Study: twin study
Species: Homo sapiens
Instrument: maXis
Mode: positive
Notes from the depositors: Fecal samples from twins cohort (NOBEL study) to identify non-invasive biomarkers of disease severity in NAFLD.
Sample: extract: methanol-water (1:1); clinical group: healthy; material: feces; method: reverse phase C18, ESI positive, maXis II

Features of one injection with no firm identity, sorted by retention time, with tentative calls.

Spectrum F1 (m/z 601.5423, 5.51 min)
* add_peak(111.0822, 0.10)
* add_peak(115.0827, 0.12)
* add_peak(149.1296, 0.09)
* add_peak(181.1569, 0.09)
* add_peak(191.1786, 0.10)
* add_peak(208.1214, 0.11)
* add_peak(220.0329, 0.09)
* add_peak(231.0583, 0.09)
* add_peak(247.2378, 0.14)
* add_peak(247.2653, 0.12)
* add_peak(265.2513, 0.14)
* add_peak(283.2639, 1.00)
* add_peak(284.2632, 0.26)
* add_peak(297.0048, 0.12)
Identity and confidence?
Ion formula probably C36H73O6+. This scan alone may not settle the call.

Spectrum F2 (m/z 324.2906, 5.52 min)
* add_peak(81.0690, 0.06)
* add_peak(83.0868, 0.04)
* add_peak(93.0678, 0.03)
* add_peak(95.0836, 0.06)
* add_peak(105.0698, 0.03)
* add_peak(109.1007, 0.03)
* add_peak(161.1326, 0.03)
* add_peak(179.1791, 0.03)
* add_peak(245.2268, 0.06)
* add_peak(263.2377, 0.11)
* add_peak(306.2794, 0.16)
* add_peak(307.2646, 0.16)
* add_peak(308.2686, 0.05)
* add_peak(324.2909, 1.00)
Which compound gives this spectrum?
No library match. Formula: undetermined. Neutral losses: H2O to 306.2794. Small ions: 109.1007 C8H13+, 105.0698 C8H9+, 81.0690 C6H9+.

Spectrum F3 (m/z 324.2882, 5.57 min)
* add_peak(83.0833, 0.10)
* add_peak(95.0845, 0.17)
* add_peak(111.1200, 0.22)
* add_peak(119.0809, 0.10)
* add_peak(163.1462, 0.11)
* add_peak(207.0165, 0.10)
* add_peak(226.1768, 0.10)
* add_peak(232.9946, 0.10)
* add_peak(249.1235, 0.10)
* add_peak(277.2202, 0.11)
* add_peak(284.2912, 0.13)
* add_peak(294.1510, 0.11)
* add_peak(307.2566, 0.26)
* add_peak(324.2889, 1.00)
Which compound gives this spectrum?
Ion formula probably C20H38NO2+.

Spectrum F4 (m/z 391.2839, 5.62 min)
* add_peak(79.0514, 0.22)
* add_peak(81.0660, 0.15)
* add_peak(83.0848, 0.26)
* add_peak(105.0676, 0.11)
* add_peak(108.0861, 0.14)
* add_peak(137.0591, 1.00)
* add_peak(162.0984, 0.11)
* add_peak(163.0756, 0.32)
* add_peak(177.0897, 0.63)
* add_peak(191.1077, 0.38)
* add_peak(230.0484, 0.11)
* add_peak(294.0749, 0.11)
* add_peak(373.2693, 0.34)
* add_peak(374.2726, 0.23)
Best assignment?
Composition C24H39O4+; not identified further.

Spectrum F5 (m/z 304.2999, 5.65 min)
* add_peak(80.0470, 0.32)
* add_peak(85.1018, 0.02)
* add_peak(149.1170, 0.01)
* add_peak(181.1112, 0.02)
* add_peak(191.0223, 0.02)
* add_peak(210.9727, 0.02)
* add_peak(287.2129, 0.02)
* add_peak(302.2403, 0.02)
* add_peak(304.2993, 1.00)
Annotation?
Ion formula probably C21H38N+.

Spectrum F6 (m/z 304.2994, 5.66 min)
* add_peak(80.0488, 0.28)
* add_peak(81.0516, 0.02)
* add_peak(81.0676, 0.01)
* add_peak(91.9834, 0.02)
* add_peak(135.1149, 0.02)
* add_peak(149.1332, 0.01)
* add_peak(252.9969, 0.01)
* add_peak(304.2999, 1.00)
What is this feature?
Composition C21H38N+; not identified further. Class: Pyridines and derivatives. This scan alone may not settle the call.
Peaks: 80.0488 C5H6N+; 304.2999 C21H38N+ (precursor)

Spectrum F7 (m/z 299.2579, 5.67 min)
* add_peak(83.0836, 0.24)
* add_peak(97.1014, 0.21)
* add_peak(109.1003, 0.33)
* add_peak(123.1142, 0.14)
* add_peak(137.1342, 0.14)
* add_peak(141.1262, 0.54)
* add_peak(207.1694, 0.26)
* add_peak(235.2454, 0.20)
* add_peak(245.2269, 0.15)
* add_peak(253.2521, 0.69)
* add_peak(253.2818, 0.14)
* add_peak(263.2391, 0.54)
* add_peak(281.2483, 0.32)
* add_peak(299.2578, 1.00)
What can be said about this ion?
Composition C18H35O3+; not identified further.

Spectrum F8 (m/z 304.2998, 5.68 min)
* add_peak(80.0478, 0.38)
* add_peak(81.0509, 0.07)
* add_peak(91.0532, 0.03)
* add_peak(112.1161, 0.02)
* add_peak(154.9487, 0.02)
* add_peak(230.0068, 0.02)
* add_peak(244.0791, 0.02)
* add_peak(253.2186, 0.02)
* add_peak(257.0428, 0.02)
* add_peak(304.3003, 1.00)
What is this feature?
Composition C21H38N+; not identified further. This scan alone may not settle the call.

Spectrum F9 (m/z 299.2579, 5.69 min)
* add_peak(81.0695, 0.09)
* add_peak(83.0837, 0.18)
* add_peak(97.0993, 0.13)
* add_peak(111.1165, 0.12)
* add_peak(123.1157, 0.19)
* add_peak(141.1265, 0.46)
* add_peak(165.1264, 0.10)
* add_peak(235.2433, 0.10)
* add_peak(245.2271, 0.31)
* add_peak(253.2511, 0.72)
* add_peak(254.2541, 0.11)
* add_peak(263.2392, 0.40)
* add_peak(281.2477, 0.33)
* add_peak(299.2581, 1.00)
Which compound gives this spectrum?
Ion C18H35O3+, likely [M+H]+ of C18H34O3; structure open.
Possible structures for C18H34O3 [M+H]+ (probability): 10-Oxooctadecanoic acid, CCCCCCCCC(=O)CCCCCCCCC(=O)O, p=0.26; FA 18:1+1O, CCCCCCCCC1OC1CCCCCCCC(=O)O, p=0.05; none of these, p=0.69
Peaks: 81.0695 C6H9+; 111.1165 C8H15+; 123.1157 C9H15+; 141.1265 C9H17O+; 253.2511 C17H33O+ loss of CH2O2; 281.2477 C18H33O2+ loss of H2O; 299.2581 C18H35O3+ (precursor)

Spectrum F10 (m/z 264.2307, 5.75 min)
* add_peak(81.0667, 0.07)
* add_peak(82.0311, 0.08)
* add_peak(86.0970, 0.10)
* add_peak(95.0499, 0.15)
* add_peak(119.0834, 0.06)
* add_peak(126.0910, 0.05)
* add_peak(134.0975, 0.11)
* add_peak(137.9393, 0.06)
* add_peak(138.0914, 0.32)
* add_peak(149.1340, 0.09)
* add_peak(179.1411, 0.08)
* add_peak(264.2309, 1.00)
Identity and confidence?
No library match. Formula: undetermined. Small ions: 138.0914 C8H12NO+, 126.0910 C7H12NO+, 86.0970 C5H12N+. Possible markers: 86.0970 (leucine or isoleucine immonium).

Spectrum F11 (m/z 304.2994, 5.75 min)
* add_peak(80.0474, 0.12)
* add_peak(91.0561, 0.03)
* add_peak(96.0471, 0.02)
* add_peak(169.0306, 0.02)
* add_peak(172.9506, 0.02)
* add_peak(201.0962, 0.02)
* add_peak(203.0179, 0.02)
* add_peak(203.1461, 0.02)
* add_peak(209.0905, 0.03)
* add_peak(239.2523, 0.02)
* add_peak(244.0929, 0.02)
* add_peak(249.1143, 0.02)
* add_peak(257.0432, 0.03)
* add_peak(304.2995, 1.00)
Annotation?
Ion formula probably C21H38N+. This scan alone may not settle the call.

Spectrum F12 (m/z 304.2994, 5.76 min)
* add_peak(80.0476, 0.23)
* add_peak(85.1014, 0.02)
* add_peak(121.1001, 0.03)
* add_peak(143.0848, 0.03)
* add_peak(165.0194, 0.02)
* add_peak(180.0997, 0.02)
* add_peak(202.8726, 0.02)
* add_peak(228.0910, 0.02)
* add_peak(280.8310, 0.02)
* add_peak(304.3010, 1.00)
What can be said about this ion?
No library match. Formula: undetermined. Small ions: 121.1001 C9H13+, 85.1014 C6H13+.

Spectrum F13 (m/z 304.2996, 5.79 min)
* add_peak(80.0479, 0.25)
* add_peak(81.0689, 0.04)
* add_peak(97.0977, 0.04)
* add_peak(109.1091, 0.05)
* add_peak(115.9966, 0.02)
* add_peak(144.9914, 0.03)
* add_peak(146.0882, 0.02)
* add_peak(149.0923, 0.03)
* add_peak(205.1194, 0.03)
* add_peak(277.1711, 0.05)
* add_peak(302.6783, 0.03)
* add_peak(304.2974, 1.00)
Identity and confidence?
Ion formula probably C21H38N+.

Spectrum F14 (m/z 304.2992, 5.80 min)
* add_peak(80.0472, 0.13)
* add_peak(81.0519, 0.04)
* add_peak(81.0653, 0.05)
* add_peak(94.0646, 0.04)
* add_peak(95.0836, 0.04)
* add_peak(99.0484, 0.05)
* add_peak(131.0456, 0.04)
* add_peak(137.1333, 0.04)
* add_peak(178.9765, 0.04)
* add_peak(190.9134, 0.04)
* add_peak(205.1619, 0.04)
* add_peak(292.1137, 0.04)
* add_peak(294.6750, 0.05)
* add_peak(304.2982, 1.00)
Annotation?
Ion formula probably C21H38N+.

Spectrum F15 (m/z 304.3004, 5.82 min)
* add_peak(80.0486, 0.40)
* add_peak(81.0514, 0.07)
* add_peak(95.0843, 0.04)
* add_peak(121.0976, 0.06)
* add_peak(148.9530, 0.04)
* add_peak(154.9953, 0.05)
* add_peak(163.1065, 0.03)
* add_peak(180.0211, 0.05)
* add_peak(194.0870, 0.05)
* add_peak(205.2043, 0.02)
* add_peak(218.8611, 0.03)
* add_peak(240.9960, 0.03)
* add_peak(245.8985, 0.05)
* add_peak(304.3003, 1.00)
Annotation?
Ion formula probably C21H38N+. Class: Pyridines and derivatives.
Peaks: 80.0486 C5H6N+; 95.0843 C7H11+; 304.3003 C21H38N+ (precursor)

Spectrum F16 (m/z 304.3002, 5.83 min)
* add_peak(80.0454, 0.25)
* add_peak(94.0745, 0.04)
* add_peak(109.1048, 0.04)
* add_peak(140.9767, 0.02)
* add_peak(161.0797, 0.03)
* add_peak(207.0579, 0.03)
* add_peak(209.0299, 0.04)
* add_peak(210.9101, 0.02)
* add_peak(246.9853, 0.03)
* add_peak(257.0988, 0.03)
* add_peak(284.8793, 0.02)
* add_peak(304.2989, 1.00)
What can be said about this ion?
Ion formula probably C21H38N+.

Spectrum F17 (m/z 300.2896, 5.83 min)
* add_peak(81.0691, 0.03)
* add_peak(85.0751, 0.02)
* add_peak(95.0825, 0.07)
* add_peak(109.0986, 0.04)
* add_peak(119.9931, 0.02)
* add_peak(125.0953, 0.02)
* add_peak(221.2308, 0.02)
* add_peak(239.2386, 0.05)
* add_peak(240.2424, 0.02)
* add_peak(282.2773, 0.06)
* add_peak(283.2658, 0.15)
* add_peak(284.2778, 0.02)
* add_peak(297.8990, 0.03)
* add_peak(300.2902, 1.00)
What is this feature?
Composition C18H38NO2+; not identified further.

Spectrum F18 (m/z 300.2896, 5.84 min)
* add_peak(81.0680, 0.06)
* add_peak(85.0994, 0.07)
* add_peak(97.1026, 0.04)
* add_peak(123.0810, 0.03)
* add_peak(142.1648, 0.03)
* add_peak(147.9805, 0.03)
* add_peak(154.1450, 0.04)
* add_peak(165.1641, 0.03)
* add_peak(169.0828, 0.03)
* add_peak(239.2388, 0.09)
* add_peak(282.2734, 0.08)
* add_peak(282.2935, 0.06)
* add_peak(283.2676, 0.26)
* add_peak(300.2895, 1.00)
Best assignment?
Composition C18H38NO2+; not identified further.

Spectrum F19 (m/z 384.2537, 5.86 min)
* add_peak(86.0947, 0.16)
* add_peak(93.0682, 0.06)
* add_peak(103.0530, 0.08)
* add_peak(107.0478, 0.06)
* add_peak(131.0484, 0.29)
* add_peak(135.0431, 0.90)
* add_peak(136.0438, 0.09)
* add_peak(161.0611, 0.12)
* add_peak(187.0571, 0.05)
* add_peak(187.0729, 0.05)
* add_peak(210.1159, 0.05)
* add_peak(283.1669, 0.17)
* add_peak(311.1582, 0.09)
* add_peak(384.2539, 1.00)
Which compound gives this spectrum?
Composition C24H34NO3+; not identified further. This scan alone may not settle the call.
Peaks: 103.0530 C8H7+; 107.0478 C7H7O+; 131.0484 C9H7O+; 135.0431 C8H7O2+; 283.1669 C19H23O2+; 384.2539 C24H34NO3+ (precursor)

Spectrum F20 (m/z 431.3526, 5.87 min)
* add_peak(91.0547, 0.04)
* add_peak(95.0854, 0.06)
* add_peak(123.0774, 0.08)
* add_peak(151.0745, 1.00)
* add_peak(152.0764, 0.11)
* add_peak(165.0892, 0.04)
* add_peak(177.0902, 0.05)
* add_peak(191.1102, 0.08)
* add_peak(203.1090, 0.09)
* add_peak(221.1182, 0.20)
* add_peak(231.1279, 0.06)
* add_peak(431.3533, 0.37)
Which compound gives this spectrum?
Ion formula probably C28H47O3+. This scan alone may not settle the call.
Peaks: 91.0547 C7H7+; 95.0854 C7H11+; 151.0745 C9H11O2+; 165.0892 C10H13O2+; 177.0902 C11H13O2+; 431.3533 C28H47O3+ (precursor)

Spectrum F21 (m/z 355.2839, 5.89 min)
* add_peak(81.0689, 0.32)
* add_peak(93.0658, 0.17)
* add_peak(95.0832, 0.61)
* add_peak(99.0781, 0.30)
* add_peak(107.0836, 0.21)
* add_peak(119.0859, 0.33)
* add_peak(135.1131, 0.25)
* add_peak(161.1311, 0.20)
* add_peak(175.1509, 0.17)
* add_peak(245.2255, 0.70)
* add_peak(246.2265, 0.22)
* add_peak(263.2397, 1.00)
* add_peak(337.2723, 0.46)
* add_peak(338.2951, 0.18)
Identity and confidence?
Composition C21H39O4+; not identified further. Some main peaks are unassigned, so the spectrum may be mixed.

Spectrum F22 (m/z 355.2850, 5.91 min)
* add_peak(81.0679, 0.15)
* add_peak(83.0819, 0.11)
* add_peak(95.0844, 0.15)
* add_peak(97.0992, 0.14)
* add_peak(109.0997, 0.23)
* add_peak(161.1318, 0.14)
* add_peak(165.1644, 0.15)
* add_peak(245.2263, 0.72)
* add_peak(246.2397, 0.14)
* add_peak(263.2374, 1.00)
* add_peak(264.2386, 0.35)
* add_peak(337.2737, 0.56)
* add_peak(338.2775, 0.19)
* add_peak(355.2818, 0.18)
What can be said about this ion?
Composition C21H39O4+; not identified further. This scan alone may not settle the call.

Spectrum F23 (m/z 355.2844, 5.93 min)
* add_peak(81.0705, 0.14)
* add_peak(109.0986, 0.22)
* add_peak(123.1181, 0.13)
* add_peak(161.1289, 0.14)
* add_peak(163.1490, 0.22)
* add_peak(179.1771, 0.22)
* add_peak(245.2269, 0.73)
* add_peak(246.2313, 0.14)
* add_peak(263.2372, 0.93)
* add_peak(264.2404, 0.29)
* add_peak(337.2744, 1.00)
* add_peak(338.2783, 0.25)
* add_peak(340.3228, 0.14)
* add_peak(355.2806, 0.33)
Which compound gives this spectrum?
Composition C21H39O4+; not identified further. This scan alone may not settle the call.

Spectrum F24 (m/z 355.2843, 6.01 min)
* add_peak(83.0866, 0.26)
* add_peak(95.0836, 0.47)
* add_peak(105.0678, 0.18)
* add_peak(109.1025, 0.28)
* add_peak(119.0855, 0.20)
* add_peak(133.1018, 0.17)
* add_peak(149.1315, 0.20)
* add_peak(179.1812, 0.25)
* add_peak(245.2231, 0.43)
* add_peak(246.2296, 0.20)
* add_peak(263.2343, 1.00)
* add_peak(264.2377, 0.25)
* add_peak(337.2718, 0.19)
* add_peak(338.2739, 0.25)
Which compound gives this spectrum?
Composition C21H39O4+; not identified further. This scan alone may not settle the call.

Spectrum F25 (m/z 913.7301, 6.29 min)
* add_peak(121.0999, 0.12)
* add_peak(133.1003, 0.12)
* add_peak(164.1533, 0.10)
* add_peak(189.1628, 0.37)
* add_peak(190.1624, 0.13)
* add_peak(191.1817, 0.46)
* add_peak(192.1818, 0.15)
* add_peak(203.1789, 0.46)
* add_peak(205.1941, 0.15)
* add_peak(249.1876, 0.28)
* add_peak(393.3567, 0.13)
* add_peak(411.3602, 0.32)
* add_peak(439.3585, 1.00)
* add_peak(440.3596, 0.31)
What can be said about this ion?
Ion formula probably C60H97O6+. Another ion of the same compound would help confirm this.

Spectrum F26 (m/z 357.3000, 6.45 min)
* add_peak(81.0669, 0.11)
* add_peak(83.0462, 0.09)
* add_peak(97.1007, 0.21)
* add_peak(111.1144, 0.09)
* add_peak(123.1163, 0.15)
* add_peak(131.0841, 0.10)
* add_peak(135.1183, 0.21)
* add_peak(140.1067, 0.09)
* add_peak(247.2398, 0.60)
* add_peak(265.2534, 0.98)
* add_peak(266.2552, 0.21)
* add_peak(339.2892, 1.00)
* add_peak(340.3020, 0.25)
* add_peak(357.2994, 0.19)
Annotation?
A weak lead: MG 18:1, C21H40O4, [M+H]+.
Peaks: 97.1007 C7H13+; 123.1163 C9H15+; 131.0841 C10H11+; 247.2398 C18H31+; 339.2892 C21H39O3+ loss of H2O; 357.2994 C21H41O4+ (precursor)

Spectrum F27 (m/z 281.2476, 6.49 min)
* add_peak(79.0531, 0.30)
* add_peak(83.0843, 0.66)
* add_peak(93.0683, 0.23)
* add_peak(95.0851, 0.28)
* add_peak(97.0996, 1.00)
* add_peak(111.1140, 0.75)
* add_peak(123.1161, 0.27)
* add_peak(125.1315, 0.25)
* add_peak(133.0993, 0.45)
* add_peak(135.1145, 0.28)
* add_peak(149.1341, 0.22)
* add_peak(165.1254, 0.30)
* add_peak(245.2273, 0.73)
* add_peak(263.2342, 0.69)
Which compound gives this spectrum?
Composition C18H33O2+; not identified further. This scan alone may not settle the call. Some main peaks are unassigned, so the spectrum may be mixed.

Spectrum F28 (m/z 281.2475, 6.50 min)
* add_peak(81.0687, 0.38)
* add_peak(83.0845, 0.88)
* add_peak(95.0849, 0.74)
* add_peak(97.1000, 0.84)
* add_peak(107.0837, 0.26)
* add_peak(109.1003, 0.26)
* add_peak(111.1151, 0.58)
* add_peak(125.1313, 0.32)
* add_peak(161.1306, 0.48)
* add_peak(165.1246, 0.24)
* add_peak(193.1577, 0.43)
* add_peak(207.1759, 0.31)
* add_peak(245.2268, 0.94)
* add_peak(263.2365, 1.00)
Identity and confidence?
Ion C18H33O2+, likely [M+H]+ of C18H32O2; structure open.
Peaks: 81.0687 C6H9+; 83.0845 C6H11+; 95.0849 C7H11+; 97.1000 C7H13+; 109.1003 C8H13+; 125.1313 C9H17+; 193.1577 C13H21O+ loss of C5H12O; 263.2365 C18H31O+ loss of H2O

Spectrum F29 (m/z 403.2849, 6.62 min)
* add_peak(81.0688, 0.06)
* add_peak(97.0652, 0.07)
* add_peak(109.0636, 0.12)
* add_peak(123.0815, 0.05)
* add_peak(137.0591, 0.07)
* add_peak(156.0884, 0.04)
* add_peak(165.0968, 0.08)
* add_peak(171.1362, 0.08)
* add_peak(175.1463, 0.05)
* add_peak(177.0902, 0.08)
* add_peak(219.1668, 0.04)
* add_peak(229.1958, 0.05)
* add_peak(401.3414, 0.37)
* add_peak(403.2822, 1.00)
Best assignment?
Ion formula probably C25H39O4+.
